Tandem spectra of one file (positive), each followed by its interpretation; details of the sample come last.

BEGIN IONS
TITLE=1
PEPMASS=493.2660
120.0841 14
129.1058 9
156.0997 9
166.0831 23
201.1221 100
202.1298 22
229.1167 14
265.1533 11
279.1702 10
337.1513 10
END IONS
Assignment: Ion C24H37N4O7+, likely [M+H]+ of C24H36N4O7; structure open. (p = 0.78). Observed at 233 s.
Chance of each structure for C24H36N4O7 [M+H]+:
  CC(C)C(NC(=O)C(N)CCC(=O)O)C(=O)NC(C(=O)NC(Cc1ccccc1)C(=O)O)C(C)C (in silico) (11%)
  Asp-Leu-Phe-Val, CC(C)CC(NC(=O)C(N)CC(=O)O)C(=O)NC(Cc1ccccc1)C(=O)NC(C(=O)O)C(C)C (4%)
  something else (85%)
Peak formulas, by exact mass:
  201.1221 = C9H17N2O3+
  229.1167 = C10H17N2O4+
  265.1533 = C14H21N2O3+
  279.1702 = C15H23N2O3+
  337.1513 = C15H21N4O5+

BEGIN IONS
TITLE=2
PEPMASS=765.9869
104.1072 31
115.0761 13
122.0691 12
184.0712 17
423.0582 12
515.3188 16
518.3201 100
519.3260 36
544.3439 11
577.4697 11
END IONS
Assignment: Low-mass fragments fit 115.0761 C6H11O2+, 104.1072 C5H14NO+. Observed at 407 s.

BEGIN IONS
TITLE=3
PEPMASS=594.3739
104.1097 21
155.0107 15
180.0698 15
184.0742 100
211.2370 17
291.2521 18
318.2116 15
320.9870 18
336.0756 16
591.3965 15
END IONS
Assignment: The ion is C29H57NO9P+. A better scan would help confirm this. Observed at 431 s.

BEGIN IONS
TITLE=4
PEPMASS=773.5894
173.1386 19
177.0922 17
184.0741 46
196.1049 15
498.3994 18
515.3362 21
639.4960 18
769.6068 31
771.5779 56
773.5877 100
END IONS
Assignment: No confident match or formula. Observed at 768 s.

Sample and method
Source given for the study: Homo sapiens
MS platform: maXis
Preparation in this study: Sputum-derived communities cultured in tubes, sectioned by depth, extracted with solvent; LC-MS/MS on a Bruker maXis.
Treatment: tobramycin
Material: sputum culture section
Data set: 3D WinCF Tubes
Accession: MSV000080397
